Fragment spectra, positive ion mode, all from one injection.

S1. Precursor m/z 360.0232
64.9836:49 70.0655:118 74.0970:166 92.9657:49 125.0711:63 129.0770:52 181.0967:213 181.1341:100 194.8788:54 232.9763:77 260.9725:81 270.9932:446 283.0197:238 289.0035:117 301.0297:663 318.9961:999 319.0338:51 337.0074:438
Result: Low-mass fragments fit 125.0711 C6H9N2O+, 74.0970 C4H12N+, 70.0655 C4H8N+. No formula scored well. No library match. RT = 80 s

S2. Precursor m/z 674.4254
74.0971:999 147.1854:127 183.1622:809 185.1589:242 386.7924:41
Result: Low-mass fragments fit 74.0971 C4H12N+. Formula candidates: C38H60NO9+, score 0.11. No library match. RT = 84 s

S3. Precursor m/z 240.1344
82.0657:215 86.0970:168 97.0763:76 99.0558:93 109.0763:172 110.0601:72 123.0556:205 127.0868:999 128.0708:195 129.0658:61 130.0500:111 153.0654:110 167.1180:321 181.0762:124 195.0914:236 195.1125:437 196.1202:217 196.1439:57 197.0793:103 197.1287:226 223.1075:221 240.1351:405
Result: Tentative composition C11H18N3O3+. (p = 0.79). RT = 86 s.
Peak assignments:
- 240.1351: C11H18N3O3+ precursor
- 223.1075: C11H15N2O3+ (loss of NH3)
- 197.1287: C10H17N2O2+ (loss of HNCO)
- 197.0793: C8H11N3O3+•
- 196.1439: C10H18N3O+ (loss of CO2)
- 196.1202: C10H16N2O2+•
- 195.1125: C10H15N2O2+ (loss of CH3NO)
- 167.1180: C9H15N2O+ (loss of C2H3NO2)
- 153.0654: C7H9N2O2+ (loss of C4H9NO)
- 130.0500: C5H8NO3+ (loss of C6H10N2)
- 129.0658: C5H9N2O2+ (loss of C6H9NO)
- 128.0708: C6H10NO2+ (loss of C5H8N2O)
- 127.0868: C6H11N2O+ (loss of C5H7NO2)
- 123.0556: C6H7N2O+ (loss of C5H11NO2)
- 110.0601: C6H8NO+ (loss of C5H10N2O2)
- 109.0763: C6H9N2+ (loss of C5H9NO3)
- 99.0558: C4H7N2O+ (loss of C7H11NO2)
- 97.0763: C5H9N2+ (loss of C6H9NO3)
- 86.0970: C5H12N+ (loss of C6H6N2O3)
- 82.0657: C5H8N+ (loss of C6H10N2O3)

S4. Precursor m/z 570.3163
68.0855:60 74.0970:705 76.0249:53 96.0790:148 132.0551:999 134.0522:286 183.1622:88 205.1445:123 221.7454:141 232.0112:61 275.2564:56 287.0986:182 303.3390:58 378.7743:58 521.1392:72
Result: Formula candidates: C27H50NNaO8P+, score 0.64. If right, neutral C27H50NO8P, [M+Na]+. Under C27H50NNaO8P+: fragment formulas: 205.1445 C10H21O4+, 96.0790 C4H11NNa+, 74.0970 C4H12N+. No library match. RT = 124 s

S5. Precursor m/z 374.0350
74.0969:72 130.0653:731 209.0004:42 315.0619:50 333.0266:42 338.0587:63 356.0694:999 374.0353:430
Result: Low-mass fragments fit 130.0653 C9H8N+, 74.0969 C4H12N+. No formula scored well. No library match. RT = 125 s

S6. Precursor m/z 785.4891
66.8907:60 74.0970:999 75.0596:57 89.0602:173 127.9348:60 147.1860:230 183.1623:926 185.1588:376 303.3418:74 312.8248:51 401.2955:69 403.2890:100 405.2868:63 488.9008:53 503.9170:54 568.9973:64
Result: Low-mass fragments fit 89.0602 C4H9O2+, 74.0970 C4H12N+. No formula scored well. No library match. RT = 131 s

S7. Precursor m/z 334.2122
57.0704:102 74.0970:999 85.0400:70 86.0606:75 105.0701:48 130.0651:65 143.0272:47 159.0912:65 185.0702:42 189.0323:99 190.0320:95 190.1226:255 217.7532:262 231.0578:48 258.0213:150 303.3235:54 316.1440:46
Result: Low-mass fragments fit 130.0651 C9H8N+, 86.0606 C4H8NO+, 85.0400 C3H5N2O+, 74.0970 C4H12N+, 57.0704 C4H9+. Formula candidates: C18H28N3O3+, score 0.14. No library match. RT = 150 s

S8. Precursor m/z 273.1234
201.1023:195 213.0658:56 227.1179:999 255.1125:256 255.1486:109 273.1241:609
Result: C15H17N2O3+; most likely C15H16N2O3 as [M+H]+. No structure assigned. (p = 0.89). RT = 153 s.
Peak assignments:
- 273.1241: C15H17N2O3+ precursor
- 255.1125: C15H15N2O2+ (loss of H2O)
- 227.1179: C14H15N2O+ (loss of CH2O2)
- 213.0658: C12H9N2O2+ (loss of C3H8O)
- 201.1023: C12H13N2O+ (loss of C3H4O2)

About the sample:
Sample origin: Bacillus subtilis
Study design: Bacillus subtilis was exposed to the antibiotics sulfamethoxazole and sulfadimethoxine and the pesticide asulam to look for biotransformation products. Chemical proportionality analysis was used to link parent compounds to their metabolites. Controls without xenobiotic were run alongside.
Run details: treatment: sulfadimethoxine
Title: ChemProp2-Xenobiotic Metabolism
